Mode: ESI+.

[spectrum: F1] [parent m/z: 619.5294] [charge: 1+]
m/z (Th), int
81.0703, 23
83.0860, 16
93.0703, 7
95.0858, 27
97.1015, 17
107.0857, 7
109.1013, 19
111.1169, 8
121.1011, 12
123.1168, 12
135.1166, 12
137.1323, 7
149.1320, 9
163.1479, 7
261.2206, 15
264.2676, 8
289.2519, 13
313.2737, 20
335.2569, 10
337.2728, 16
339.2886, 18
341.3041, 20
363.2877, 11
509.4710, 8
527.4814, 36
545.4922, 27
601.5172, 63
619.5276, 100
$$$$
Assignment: Best ion formula, uncertain: C39H71O5+. RT 686 s. Collision energy 25.
Fragment ions: 81.0703 C6H9+; 83.0860 C6H11+; 93.0703 C7H9+; 95.0858 C7H11+; 97.1015 C7H13+; 107.0857 C8H11+; 109.1013 C8H13+; 111.1169 C8H15+; 121.1011 C9H13+; 123.1168 C9H15+; 135.1166 C10H15+; 137.1323 C10H17+; 149.1320 C11H17+; 163.1479 C12H19+; 261.2206 C18H29O+; 289.2519 C20H33O+; 313.2737 C19H37O3+; 337.2728 C21H37O3+; 339.2886 C21H39O3+; 341.3041 C21H41O3+; 509.4710 C36H61O+; 527.4814 C36H63O2+ (C3H8O3 lost); 545.4922 C36H65O3+ (C3H6O2 lost); 619.5276 C39H71O5+ (precursor)

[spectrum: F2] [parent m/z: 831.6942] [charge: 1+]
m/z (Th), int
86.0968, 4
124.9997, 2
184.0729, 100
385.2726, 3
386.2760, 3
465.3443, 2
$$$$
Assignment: Tentatively the lipid SM 42:1;O3 (C47H95N2O7P, [M+H]+). A better scan would help confirm this. RT 687 s. Collision energy 25.
Fragment ions: 184.0729 C5H15NO4P+

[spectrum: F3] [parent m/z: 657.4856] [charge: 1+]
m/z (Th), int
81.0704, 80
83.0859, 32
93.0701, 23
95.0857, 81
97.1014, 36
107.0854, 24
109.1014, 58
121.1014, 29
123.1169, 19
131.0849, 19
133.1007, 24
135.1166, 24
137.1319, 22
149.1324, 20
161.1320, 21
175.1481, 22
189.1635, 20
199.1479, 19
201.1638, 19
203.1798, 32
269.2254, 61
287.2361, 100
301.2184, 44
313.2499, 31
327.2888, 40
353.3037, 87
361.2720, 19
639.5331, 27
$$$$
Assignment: Small ions: 149.1324 C11H17+, 135.1166 C10H15+, 133.1007 C10H13+, 123.1169 C9H15+, 121.1014 C9H13+, 109.1014 C8H13+, 107.0854 C8H11+, 97.1014 C7H13+, 95.0857 C7H11+, 93.0701 C7H9+, 83.0859 C6H11+, 81.0704 C6H9+. RT 687 s. Collision energy 25.

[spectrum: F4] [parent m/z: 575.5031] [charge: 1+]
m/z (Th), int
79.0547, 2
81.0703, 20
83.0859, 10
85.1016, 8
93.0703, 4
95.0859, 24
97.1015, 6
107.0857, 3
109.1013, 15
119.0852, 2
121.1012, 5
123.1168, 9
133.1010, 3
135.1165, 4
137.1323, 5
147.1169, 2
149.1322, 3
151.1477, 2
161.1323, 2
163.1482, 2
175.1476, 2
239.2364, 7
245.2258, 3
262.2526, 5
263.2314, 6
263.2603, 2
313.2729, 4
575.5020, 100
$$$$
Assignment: Likely formula C37H68O5 ([M+H-H2O]+, ion C37H67O4+). Likely class: Glycerolipids. A better scan would help confirm this. RT 688 s. Collision energy 25.
Fragment ions: 79.0547 C6H7+; 81.0703 C6H9+; 83.0859 C6H11+; 85.1016 C6H13+; 93.0703 C7H9+; 95.0859 C7H11+; 97.1015 C7H13+; 107.0857 C8H11+; 109.1013 C8H13+; 119.0852 C9H11+; 121.1012 C9H13+; 123.1168 C9H15+; 133.1010 C10H13+; 135.1165 C10H15+; 137.1323 C10H17+; 147.1169 C11H15+; 149.1322 C11H17+; 151.1477 C11H19+; 161.1323 C12H17+; 163.1482 C12H19+; 175.1476 C13H19+; 239.2364 C16H31O+; 245.2258 C18H29+; 313.2729 C19H37O3+; 575.5020 C37H67O4+ (precursor)

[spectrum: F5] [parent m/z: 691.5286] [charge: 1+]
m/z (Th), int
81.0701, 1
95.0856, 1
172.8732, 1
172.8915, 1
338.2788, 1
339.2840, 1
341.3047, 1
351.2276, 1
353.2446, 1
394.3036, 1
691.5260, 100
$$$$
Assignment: Best ion formula, uncertain: C43H72NaO5+. A better scan would help confirm this. RT 689 s. Collision energy 25.

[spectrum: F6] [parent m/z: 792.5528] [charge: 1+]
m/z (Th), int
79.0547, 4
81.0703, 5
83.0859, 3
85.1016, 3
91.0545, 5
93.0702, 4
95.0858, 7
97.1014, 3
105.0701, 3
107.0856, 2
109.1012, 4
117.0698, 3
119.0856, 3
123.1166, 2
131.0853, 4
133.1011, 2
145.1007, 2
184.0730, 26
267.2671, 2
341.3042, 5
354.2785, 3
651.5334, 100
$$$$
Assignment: The ion is C45H79NO8P+. RT 689 s. Collision energy 25.

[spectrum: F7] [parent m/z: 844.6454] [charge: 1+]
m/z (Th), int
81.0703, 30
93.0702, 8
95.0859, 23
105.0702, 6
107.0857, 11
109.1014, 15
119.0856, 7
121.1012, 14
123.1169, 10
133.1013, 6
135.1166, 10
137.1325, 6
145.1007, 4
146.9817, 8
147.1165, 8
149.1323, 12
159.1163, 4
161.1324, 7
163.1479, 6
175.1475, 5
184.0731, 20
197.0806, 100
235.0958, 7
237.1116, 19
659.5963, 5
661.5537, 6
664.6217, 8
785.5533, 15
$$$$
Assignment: Small ions: 163.1479 C12H19+, 161.1324 C12H17+, 149.1323 C11H17+, 147.1165 C11H15+, 137.1325 C10H17+, 135.1166 C10H15+, 133.1013 C10H13+, 123.1169 C9H15+, 121.1012 C9H13+, 119.0856 C9H11+, 109.1014 C8H13+, 107.0857 C8H11+, 105.0702 C8H9+, 95.0859 C7H11+, 93.0702 C7H9+, 81.0703 C6H9+. RT 690 s. Collision energy 25.

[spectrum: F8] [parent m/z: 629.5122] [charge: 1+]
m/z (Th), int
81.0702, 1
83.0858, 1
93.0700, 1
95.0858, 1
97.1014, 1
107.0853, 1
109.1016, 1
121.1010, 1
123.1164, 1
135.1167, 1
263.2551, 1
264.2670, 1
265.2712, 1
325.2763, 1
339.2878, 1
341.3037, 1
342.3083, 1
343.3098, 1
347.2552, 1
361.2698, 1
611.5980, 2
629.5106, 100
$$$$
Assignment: Best ion formula, uncertain: C38H70NaO5+. Likely class: Glycerolipids. Another ion of the same compound would help confirm this. RT 690 s. Collision energy 25.
Fragment ions: 81.0702 C6H9+; 83.0858 C6H11+; 93.0700 C7H9+; 95.0858 C7H11+; 97.1014 C7H13+; 107.0853 C8H11+; 109.1016 C8H13+; 121.1010 C9H13+; 123.1164 C9H15+; 135.1167 C10H15+; 339.2878 C19H40NaO3+; 347.2552 C20H36NaO3+; 629.5106 C38H70NaO5+ (precursor)

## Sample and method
Sample origin: Mus musculus
Mass spectrometer: Thermo Q Exactive Plus Orbitrap
Treatment: 24 h fasting, no NAC
Genotype: wild type
Material: liver
Method: positive mode, reversed phase C18
Sample: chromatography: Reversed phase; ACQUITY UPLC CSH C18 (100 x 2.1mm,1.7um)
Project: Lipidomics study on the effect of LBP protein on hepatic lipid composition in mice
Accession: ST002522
